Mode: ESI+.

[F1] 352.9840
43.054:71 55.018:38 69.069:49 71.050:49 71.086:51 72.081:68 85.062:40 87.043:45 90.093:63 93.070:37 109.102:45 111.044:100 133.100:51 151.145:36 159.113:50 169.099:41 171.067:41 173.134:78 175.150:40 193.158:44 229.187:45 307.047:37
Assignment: Small ions: 111.044 C6H7O2+, 93.070 C7H9+, 72.081 C4H10N+, 71.086 C5H11+, 55.018 C3H3O+, 43.054 C3H7+. Formula: undetermined. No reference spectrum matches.

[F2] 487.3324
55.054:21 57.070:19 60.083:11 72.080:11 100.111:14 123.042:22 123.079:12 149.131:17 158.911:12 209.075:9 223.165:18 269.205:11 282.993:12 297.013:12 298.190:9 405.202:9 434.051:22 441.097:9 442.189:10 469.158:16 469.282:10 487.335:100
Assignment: Small ions: 72.080 C4H10N+, 57.070 C4H9+, 55.054 C4H7+. Formula: undetermined. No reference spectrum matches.

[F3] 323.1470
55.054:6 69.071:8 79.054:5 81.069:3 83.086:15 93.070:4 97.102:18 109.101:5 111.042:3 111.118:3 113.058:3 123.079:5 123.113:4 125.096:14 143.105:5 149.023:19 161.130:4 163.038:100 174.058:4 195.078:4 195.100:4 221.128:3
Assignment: Small ions: 125.096 C8H13O+, 55.054 C4H7+. Formula: undetermined. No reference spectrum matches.

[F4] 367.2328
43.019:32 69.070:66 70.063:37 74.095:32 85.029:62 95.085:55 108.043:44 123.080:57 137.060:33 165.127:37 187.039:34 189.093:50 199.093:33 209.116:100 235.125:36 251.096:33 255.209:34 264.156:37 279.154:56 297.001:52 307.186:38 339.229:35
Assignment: Small ions: 95.085 C7H11+, 69.070 C5H9+. Formula: undetermined. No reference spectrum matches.

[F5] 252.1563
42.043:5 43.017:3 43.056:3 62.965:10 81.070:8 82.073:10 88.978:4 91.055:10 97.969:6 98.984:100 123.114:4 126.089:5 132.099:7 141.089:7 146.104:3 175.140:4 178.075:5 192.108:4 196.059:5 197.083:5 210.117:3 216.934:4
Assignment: Small ions: 81.070 C6H9+. Formula: undetermined. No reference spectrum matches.

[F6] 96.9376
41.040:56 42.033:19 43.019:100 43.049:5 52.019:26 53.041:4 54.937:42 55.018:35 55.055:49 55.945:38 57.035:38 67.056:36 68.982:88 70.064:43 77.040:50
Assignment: Formula: undetermined. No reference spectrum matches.

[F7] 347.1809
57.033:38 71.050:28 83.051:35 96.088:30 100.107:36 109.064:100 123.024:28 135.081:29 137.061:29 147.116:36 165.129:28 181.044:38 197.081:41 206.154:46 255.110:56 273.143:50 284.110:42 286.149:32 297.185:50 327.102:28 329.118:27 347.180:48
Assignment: Small ions: 135.081 C9H11O+, 71.050 C4H7O+, 57.033 C3H5O+. Formula: undetermined. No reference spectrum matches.

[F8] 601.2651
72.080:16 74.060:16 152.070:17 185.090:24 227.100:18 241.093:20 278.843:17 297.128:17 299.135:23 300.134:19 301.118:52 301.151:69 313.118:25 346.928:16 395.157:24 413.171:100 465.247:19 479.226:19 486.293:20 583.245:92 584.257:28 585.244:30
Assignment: Small ions: 74.060 C3H8NO+, 72.080 C4H10N+. Formula: undetermined. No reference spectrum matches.

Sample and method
Sample origin: Homo sapiens
Acquired on: 6545 Q-TOF LC/MS
Project: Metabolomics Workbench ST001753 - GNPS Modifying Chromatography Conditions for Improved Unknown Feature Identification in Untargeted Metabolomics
Keywords: GNPS
Repository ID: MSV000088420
